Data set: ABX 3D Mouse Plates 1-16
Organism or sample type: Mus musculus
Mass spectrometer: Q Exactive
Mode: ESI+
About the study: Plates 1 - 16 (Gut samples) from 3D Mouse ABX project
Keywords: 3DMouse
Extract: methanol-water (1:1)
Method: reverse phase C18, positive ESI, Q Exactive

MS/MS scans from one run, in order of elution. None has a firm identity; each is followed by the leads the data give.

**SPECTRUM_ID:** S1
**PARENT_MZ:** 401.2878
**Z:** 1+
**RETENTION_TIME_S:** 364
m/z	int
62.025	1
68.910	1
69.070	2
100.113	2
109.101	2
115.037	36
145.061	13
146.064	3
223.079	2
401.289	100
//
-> Best ion formula, uncertain: C20H42NaO6+. A better scan would help confirm this. Confidence 0.72.
Annotated peaks: m/z 69.070 C5H9+ | m/z 109.101 C8H13+ | m/z 115.037 C3H8NaO3+ | m/z 401.289 C20H42NaO6+ precursor

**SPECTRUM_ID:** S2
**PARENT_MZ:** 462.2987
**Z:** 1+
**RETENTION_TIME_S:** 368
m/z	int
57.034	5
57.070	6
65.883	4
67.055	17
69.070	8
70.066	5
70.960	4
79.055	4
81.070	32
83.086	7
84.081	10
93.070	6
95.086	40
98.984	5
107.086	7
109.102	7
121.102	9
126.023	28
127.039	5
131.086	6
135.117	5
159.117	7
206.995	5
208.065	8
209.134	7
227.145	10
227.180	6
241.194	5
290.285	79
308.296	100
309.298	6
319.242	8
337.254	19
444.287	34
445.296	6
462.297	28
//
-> Likely the lipid LPE O-18:3 (C23H44NO6P, [M+H]+). Confidence 0.80.
Annotated peaks: m/z 57.034 C3H5O+ | m/z 57.070 C4H9+ | m/z 67.055 C5H7+ | m/z 69.070 C5H9+ | m/z 70.066 C4H8N+ | m/z 81.070 C6H9+ | m/z 83.086 C6H11+ | m/z 84.081 C5H10N+ | m/z 93.070 C7H9+ | m/z 95.086 C7H11+ | m/z 98.984 H4O4P+ | m/z 107.086 C8H11+ | m/z 109.102 C8H13+ | m/z 121.102 C9H13+ | m/z 127.039 C6H7O3+ | m/z 131.086 C10H11+ | m/z 135.117 C10H15+ | m/z 159.117 C12H15+ | m/z 209.134 C16H17+ | m/z 227.145 C16H19O+ | m/z 227.180 C17H23+ | m/z 290.285 C20H36N+ | m/z 308.296 C20H38NO+ | m/z 444.287 C23H43NO5P+ loss of H2O | m/z 462.297 C23H45NO6P+ precursor

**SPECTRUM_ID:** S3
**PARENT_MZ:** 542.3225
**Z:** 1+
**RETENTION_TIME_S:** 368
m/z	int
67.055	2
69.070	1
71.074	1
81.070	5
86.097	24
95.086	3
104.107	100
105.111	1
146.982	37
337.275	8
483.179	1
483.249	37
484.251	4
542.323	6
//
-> Ion C26H50NNaO7P+, likely [M+Na]+ of C26H50NO7P; structure open. Confidence 0.95.
Annotated peaks: m/z 81.070 C6H9+ | m/z 86.097 C5H12N+ | m/z 104.107 C5H14NO+ | m/z 146.982 C2H5NaO4P+ | m/z 337.275 C21H37O3+ | m/z 483.249 C23H41NaO7P+ loss of C3H9N | m/z 542.323 C26H50NNaO7P+ precursor

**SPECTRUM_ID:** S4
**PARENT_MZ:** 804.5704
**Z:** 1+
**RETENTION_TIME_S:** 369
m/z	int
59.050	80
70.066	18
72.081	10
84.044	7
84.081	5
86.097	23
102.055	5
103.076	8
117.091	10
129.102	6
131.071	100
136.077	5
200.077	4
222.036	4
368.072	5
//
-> Best ion formula, uncertain: C39H82NO15+. Confidence 0.69.
Annotated peaks: m/z 59.050 C3H7O+ | m/z 103.076 C5H11O2+ | m/z 117.091 C6H13O2+ | m/z 131.071 C6H11O3+ | m/z 200.077 C5H14NO7+

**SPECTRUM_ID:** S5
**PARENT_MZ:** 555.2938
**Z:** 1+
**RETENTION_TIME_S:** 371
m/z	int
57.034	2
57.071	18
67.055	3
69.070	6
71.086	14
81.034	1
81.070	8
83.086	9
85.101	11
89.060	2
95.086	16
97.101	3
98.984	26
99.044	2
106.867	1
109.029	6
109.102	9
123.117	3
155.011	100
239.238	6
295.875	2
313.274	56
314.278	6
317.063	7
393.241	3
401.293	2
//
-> Likely the lipid LPI 16:0 (C25H49O12P, [M+H-H2O]+). Confidence 0.83.
Annotated peaks: m/z 57.071 C4H9+ | m/z 69.070 C5H9+ | m/z 71.086 C5H11+ | m/z 81.070 C6H9+ | m/z 83.086 C6H11+ | m/z 85.101 C6H13+ | m/z 95.086 C7H11+ | m/z 98.984 H4O4P+ | m/z 109.029 C6H5O2+ | m/z 109.102 C8H13+ | m/z 155.011 C3H8O5P+ | m/z 239.238 C16H31O+ | m/z 313.274 C19H37O3+ | m/z 317.063 C9H18O10P+

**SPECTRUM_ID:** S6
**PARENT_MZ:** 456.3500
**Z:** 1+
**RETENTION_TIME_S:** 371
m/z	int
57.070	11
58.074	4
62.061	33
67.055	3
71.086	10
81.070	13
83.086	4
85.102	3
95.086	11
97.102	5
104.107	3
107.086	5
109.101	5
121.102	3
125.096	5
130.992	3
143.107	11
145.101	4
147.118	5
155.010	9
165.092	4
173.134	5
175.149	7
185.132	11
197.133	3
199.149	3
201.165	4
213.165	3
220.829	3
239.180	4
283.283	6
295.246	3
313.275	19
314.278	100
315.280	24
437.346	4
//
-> Small ions: 173.134 C13H17+, 143.107 C8H15O2+, 125.096 C8H13O+, 97.102 C7H13+, 95.086 C7H11+, 81.070 C6H9+, 71.086 C5H11+, 62.061 C2H8NO+, 57.070 C4H9+.

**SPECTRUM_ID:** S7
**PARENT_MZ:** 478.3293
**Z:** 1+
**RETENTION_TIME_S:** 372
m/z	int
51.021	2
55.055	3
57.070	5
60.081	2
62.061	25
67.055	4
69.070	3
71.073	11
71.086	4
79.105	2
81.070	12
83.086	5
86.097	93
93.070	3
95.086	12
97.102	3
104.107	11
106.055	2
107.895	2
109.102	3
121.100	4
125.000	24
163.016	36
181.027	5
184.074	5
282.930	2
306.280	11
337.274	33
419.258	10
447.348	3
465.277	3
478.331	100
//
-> Likely the lipid LPC 16:0 (C24H50NO7P, [M+H-H2O]+). Confidence 0.80.
Annotated peaks: m/z 57.070 C4H9+ | m/z 62.061 C2H8NO+ | m/z 67.055 C5H7+ | m/z 71.086 C5H11+ | m/z 81.070 C6H9+ | m/z 83.086 C6H11+ | m/z 86.097 C5H12N+ | m/z 95.086 C7H11+ | m/z 104.107 C5H14NO+ | m/z 125.000 C2H6O4P+ | m/z 163.016 C5H8O4P+ | m/z 181.027 C5H10O5P+ | m/z 184.074 C5H15NO4P+ | m/z 306.280 C20H36NO+ | m/z 337.274 C21H37O3+ | m/z 419.258 C21H40O6P+ loss of C3H9N | m/z 478.331 C24H49NO6P+ precursor

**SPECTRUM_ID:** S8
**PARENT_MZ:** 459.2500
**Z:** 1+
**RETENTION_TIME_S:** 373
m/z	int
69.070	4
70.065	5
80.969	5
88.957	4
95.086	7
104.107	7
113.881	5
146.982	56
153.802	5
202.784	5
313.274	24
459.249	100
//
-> Best ion formula, uncertain: C21H41NaO7P+. Class: Glycerophospholipids. Confidence 0.59.
Chance of each structure for C21H41O7P [M+Na]+: CCCCCCCCCCCCCCCC(=O)OCC(O)COP1(=O)OCCO1 (in silico): 12% | none of these: 88%
Annotated peaks: m/z 69.070 C5H9+ | m/z 95.086 C7H11+ | m/z 146.982 C2H5NaO4P+ | m/z 313.274 C19H37O3+ | m/z 459.249 C21H41NaO7P+ precursor

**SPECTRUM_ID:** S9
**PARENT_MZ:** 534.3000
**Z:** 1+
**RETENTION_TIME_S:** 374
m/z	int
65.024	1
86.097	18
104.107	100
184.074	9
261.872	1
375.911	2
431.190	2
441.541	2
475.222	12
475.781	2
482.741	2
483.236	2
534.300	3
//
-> Small ions: 104.107 C5H14NO+, 86.097 C5H12N+.

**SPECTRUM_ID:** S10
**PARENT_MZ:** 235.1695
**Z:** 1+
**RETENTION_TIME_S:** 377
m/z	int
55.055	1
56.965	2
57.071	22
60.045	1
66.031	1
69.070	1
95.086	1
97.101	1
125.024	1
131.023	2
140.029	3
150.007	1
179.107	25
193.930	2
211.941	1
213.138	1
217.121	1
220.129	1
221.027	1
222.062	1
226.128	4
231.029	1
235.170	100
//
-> Tentatively 3,5-Ditert-butyl-4-hydroxybenzaldehyde, CC(C)(C)c1cc(C=O)cc(C(C)(C)C)c1O or a related isomer (C15H22O2, [M+H]+). A better scan would help confirm this. Confidence 0.54.
Chance of each structure for C15H22O2 [M+H]+: 3,5-Ditert-butyl-4-hydroxybenzaldehyde, CC(C)(C)c1cc(C=O)cc(C(C)(C)C)c1O: 35% | 3,5-Di-tert-butylsalicylaldehyde, CC(C)(C)c1cc(C=O)c(O)c(C(C)(C)C)c1: 10% | none of these: 55%
Annotated peaks: m/z 57.071 C4H9+ | m/z 69.070 C5H9+ | m/z 97.101 C7H13+ | m/z 179.107 C11H15O2+ loss of C4H8 | m/z 235.170 C15H23O2+ precursor

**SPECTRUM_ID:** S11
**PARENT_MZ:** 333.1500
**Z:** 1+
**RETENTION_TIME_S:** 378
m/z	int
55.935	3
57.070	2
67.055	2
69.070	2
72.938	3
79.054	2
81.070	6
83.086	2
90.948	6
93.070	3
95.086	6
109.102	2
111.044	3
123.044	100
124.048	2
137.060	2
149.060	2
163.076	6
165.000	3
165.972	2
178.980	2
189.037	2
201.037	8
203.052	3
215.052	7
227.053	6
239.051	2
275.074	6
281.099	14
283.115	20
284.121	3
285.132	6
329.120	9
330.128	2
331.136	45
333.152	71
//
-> Small ions: 123.044 C7H7O2+, 95.086 C7H11+, 81.070 C6H9+.

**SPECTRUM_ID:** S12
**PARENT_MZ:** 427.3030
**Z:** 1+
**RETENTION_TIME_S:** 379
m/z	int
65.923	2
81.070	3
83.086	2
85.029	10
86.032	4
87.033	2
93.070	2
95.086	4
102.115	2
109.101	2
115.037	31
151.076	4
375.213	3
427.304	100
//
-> Best ion formula, uncertain: C22H44NaO6+. A better scan would help confirm this. Confidence 0.82.
Annotated peaks: m/z 81.070 C6H9+ | m/z 83.086 C6H11+ | m/z 85.029 C4H5O2+ | m/z 93.070 C7H9+ | m/z 95.086 C7H11+ | m/z 109.101 C8H13+ | m/z 115.037 C3H8NaO3+ | m/z 151.076 C9H11O2+ | m/z 427.304 C22H44NaO6+ precursor

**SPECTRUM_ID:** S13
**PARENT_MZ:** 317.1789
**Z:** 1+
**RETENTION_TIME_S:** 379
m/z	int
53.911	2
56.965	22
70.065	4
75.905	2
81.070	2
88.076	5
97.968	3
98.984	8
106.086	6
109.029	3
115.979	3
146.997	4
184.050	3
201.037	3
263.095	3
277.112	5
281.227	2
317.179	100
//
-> Small ions: 109.029 C6H5O2+, 106.086 C4H12NO2+, 88.076 C4H10NO+, 81.070 C6H9+, 70.065 C4H8N+.

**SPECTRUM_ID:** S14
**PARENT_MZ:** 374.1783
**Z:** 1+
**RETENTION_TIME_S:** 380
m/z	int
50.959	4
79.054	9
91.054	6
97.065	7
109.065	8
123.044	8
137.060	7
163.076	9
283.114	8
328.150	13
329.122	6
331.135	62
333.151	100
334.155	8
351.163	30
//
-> Reads as metal adduct ion. Confidence 0.58.

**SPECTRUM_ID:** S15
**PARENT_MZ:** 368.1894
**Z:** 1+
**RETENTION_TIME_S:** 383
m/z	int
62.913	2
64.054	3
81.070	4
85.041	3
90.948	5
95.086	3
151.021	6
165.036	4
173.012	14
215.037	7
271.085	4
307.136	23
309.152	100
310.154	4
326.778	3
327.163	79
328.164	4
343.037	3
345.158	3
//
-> Ranked ion formulas (unconfirmed): C19H30NO4S+ (score 0.75, explains 64%). Top candidate: [M+H]+ of C19H29NO4S. Assuming C19H30NO4S+: fragments: 327.163 C17H27O4S+, 309.152 C17H25O3S+, 307.136 C17H23O3S+, 215.037 C9H11O4S+, 151.021 C8H7OS+.

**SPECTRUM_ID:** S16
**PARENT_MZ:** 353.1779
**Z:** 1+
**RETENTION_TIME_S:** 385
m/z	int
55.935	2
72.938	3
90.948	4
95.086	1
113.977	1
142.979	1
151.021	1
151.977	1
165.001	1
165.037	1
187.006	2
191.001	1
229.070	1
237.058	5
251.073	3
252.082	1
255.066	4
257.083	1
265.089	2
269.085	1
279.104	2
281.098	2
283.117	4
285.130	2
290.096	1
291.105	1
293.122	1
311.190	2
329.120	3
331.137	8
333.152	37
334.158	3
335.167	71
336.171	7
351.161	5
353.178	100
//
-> Mass differences fit H2O to 335.167. Ranked ion formulas (unconfirmed): C20H22FN4O+ (score 1.00, explains 56%). Top candidate: [M+H]+ of C20H21FN4O. Assuming C20H22FN4O+: fragments: 335.167 C20H20FN4+, 237.058 C13H6FN4+.
